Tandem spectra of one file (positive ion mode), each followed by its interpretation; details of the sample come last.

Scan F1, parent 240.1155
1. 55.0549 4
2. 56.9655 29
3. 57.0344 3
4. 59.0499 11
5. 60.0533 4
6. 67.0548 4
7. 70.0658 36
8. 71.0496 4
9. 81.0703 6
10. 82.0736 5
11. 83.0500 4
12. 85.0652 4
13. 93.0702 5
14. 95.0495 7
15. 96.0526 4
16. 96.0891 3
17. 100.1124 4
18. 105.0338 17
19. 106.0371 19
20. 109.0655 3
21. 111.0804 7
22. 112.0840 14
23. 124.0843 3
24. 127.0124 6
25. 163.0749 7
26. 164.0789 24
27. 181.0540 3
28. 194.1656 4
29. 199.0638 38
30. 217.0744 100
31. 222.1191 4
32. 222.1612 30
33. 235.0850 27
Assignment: Fragments with one fitting formula: 93.0702 C7H9+, 81.0703 C6H9+, 70.0658 C4H8N+, 59.0499 C3H7O+. Often a marker: 70.0658 (proline immonium); isomers are possible. Elutes at 2.9 min.

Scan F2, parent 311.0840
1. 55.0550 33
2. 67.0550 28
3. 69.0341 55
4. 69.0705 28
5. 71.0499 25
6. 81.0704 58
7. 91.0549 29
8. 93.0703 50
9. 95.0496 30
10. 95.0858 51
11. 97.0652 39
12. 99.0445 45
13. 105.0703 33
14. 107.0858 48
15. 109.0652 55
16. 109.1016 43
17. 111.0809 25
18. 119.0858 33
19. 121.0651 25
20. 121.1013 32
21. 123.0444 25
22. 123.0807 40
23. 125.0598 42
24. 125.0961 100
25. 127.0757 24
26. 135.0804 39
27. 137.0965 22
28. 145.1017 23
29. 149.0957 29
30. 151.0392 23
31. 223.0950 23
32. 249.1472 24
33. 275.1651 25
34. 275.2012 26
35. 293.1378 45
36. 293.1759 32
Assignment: Fragments with one fitting formula: 145.1017 C11H13+, 119.0858 C9H11+, 109.1016 C8H13+, 107.0858 C8H11+, 105.0703 C8H9+, 95.0858 C7H11+, 93.0703 C7H9+, 91.0549 C7H7+, 81.0704 C6H9+, 71.0499 C4H7O+, 69.0705 C5H9+, 69.0341 C4H5O+, 67.0550 C5H7+, 55.0550 C4H7+. Often a marker: 91.0549 (benzyl or tropylium); isomers are possible. Tentative formulas, best first: C18H16O3P+ (91% of fragment height); C19H16ClO2+ (91% of fragment height). Elutes at 2.9 min.

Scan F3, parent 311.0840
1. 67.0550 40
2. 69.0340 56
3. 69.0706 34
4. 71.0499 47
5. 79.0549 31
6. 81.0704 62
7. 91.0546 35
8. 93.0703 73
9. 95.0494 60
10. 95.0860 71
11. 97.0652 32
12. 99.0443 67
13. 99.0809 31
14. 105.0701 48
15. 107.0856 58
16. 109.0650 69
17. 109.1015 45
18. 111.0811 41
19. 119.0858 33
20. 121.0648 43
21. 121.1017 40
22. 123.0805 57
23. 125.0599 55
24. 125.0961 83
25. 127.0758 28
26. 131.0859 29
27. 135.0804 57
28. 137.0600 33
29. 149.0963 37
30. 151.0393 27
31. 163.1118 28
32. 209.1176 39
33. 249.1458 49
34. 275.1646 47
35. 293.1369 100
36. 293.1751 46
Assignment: Fragments with one fitting formula: 131.0859 C10H11+, 119.0858 C9H11+, 111.0811 C7H11O+, 109.1015 C8H13+, 107.0856 C8H11+, 105.0701 C8H9+, 95.0860 C7H11+, 93.0703 C7H9+, 91.0546 C7H7+, 81.0704 C6H9+, 79.0549 C6H7+, 71.0499 C4H7O+, 69.0706 C5H9+, 69.0340 C4H5O+, 67.0550 C5H7+. Often a marker: 91.0546 (benzyl or tropylium); isomers are possible. Elutes at 2.9 min.

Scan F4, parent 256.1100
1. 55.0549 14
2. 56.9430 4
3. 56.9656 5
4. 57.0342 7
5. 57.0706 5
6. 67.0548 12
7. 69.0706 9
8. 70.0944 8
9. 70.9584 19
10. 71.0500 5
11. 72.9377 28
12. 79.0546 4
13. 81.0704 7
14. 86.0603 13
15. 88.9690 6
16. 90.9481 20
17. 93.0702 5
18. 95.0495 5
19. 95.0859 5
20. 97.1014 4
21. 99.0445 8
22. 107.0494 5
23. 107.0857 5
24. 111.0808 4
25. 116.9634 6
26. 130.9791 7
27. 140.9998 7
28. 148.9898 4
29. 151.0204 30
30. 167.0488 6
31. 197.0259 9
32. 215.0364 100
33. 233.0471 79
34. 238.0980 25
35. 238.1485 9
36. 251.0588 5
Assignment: Likely iron adduct ion: FeC10H25O2Na+. Elutes at 2.9 min.

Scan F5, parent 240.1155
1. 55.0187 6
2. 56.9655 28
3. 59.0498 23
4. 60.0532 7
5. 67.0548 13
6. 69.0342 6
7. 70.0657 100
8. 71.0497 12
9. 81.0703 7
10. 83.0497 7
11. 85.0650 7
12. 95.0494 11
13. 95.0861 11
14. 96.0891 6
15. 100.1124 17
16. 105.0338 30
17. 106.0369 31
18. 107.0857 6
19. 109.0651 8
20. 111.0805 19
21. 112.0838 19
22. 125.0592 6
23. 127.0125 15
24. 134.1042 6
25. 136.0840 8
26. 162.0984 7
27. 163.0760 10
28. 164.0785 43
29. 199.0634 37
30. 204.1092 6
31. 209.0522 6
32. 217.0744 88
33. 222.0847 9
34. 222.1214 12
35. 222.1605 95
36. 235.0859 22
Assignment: Fragments with one fitting formula: 107.0857 C8H11+, 100.1124 C6H14N+, 95.0861 C7H11+, 83.0497 C5H7O+, 81.0703 C6H9+, 71.0497 C4H7O+, 70.0657 C4H8N+, 69.0342 C4H5O+, 67.0548 C5H7+, 59.0498 C3H7O+, 55.0187 C3H3O+. Often a marker: 70.0657 (proline immonium); isomers are possible. Elutes at 2.9 min.

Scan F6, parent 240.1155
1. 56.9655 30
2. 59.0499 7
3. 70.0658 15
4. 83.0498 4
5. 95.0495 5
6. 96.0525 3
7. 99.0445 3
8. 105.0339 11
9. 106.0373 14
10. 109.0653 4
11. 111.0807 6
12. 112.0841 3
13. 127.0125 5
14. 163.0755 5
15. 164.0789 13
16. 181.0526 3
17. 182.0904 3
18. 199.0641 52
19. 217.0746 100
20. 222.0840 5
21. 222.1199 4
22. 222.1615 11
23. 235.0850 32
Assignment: Reads as metal adduct ion. Elutes at 2.9 min.

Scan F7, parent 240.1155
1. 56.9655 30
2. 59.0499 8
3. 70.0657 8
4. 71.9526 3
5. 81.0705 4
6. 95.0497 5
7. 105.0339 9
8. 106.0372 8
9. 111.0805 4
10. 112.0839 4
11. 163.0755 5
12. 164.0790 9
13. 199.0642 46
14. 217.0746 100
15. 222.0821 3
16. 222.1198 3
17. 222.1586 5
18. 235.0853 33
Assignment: Reads as metal adduct ion. Elutes at 2.9 min.

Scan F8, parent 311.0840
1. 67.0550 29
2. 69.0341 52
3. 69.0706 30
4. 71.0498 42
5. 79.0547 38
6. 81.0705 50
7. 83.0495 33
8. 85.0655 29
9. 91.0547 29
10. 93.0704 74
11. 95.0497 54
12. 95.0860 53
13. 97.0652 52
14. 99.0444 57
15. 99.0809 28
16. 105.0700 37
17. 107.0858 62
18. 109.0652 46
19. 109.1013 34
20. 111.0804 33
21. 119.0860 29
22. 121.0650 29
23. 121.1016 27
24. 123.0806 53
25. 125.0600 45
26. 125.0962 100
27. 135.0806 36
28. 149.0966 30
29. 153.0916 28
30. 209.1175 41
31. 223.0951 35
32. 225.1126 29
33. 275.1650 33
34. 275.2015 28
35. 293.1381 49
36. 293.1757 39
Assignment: Tentative formulas, best first: C18H16O3P+ (82% of fragment height); C19H16ClO2+ (82% of fragment height). The first would be C18H15O3P as [M+H]+. Under C18H16O3P+: main product ions: 119.0860 C9H11+, 107.0858 C8H11+, 105.0700 C8H9+, 93.0704 C7H9+, 91.0547 C7H7+, 81.0705 C6H9+, 79.0547 C6H7+, 69.0706 C5H9+, 67.0550 C5H7+. Elutes at 2.9 min.

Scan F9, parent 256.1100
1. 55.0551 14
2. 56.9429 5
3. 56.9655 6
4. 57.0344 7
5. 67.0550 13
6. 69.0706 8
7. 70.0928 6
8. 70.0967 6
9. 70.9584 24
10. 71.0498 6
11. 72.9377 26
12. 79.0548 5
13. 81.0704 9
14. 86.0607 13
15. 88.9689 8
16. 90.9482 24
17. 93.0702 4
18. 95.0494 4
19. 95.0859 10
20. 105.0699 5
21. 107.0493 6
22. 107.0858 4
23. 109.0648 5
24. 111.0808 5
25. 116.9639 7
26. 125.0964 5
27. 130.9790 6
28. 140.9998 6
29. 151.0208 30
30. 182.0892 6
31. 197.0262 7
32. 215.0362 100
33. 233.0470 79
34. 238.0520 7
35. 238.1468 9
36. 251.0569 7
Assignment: Likely iron adduct ion: FeC10H25O2Na+. Elutes at 2.9 min.

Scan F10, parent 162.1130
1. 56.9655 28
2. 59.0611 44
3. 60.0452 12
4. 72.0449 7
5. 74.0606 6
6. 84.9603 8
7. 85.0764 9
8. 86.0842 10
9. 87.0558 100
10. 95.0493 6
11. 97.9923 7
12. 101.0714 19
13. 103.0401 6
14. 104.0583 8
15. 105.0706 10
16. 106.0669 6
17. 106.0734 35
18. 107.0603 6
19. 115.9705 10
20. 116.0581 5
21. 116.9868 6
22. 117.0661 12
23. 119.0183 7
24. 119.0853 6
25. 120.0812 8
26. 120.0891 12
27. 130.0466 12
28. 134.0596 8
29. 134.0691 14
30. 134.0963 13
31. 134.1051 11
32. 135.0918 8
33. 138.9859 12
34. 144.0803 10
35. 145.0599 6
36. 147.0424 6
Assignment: Best ion formula, uncertain: C7H16NO3+. Much of the strong signal is not assigned to this ion. Elutes at 2.9 min.

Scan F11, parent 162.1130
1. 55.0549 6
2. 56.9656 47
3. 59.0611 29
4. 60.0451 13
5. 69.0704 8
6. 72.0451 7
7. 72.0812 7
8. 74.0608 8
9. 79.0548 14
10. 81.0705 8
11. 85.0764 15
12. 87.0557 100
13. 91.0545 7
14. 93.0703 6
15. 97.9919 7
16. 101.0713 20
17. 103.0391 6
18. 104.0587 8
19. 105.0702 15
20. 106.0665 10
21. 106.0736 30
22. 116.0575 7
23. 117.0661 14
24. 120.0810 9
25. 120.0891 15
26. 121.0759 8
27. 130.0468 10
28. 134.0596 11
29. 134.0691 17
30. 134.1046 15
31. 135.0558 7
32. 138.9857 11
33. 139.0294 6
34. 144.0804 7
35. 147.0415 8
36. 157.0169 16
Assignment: Best ion formula, uncertain: C7H16NO3+. Much of the strong signal is not assigned to this ion. Elutes at 2.9 min.

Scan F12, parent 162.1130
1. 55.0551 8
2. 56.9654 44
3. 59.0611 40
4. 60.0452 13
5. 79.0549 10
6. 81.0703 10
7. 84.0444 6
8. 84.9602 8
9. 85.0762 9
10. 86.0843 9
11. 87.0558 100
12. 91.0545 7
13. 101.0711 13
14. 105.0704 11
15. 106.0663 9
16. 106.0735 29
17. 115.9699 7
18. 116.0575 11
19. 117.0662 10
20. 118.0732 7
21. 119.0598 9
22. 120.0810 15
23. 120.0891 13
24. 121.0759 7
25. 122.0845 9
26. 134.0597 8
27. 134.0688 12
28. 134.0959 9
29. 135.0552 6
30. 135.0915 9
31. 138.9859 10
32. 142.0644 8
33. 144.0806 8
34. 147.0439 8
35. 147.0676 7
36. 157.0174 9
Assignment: Best ion formula, uncertain: C7H16NO3+. Much of the strong signal is not assigned to this ion. Elutes at 2.9 min.

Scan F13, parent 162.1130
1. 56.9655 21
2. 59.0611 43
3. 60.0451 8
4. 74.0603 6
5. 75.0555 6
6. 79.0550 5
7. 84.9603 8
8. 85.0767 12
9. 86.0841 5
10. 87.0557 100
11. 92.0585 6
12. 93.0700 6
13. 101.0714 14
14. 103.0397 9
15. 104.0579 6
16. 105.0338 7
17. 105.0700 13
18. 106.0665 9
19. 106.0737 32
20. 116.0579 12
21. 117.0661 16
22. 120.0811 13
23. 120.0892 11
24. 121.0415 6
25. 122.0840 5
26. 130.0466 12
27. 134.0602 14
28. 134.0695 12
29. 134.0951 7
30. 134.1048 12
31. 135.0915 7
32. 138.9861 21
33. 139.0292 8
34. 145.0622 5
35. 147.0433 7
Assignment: Best ion formula, uncertain: C7H16NO3+. Much of the strong signal is not assigned to this ion. Elutes at 2.9 min.

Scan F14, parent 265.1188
1. 67.0549 27 = C5H7+
2. 71.0497 20 = C4H7O+
3. 79.0547 27 = C6H7+
4. 81.0704 32 = C6H9+
5. 85.0653 21 = C5H9O+
6. 91.0545 33 = C7H7+
7. 93.0703 50 = C7H9+
8. 95.0494 48 = C6H7O+
9. 95.0859 26 = C7H11+
10. 97.0654 22 = C6H9O+
11. 99.0443 59 = C5H7O2+
12. 105.0701 67 = C8H9+
13. 107.0858 36 = C8H11+
14. 109.0650 29 = C7H9O+
15. 111.0444 57 = C6H7O2+
16. 119.0857 55 = C9H11+
17. 121.0648 30 = C8H9O+
18. 121.1016 24 = C9H13+
19. 123.0805 24 = C8H11O+
20. 131.0856 45 = C10H11+
21. 133.0649 23 = C9H9O+
22. 135.0807 30 = C9H11O+
23. 145.1010 41 = C11H13+
24. 147.0805 48 = C10H11O+
25. 149.0957 21 = C10H13O+
26. 159.0807 38 = C11H11O+
27. 159.1167 42 = C12H15+
28. 161.0961 28 = C11H13O+
29. 175.0752 41 = C11H11O2+
30. 187.1120 35
31. 189.0908 52 = C12H13O2+
32. 193.0858 56 = C11H13O3+
33. 205.1221 42
34. 207.0995 100
35. 229.1224 26
36. 247.1323 68
Assignment: The ion is C13H17N2O4+. This scan alone may not settle the call. Elutes at 2.9 min.

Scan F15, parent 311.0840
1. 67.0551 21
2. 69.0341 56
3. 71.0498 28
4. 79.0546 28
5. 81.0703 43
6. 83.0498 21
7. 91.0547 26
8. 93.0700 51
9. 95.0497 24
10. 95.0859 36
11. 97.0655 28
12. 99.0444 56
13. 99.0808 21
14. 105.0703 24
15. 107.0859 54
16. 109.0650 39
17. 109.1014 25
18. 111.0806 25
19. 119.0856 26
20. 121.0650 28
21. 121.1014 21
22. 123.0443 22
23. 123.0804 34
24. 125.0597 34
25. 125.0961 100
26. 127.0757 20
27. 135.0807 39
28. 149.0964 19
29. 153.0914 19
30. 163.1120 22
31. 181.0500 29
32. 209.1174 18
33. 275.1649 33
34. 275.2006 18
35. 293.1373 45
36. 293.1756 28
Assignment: Fragments with one fitting formula: 119.0856 C9H11+, 109.1014 C8H13+, 107.0859 C8H11+, 105.0703 C8H9+, 97.0655 C6H9O+, 95.0859 C7H11+, 95.0497 C6H7O+, 93.0700 C7H9+, 91.0547 C7H7+, 83.0498 C5H7O+, 81.0703 C6H9+, 79.0546 C6H7+, 71.0498 C4H7O+, 69.0341 C4H5O+, 67.0551 C5H7+. Often a marker: 91.0547 (benzyl or tropylium); isomers are possible. Tentative formulas, best first: C19H16ClO2+ (82% of fragment height); C18H16O3P+ (82% of fragment height). Elutes at 2.9 min.

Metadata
Source given for the study: chemicals
MS platform: Q Exactive Plus
Study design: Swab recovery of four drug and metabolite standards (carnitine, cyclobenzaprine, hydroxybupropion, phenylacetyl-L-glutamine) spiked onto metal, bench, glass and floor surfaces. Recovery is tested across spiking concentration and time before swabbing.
Sample: material: cyclobenzaprine; dose: 0.00001 uM; time: 45 min; setting: Metal surface
Study: Swabbing Project Massive Documents data
Repository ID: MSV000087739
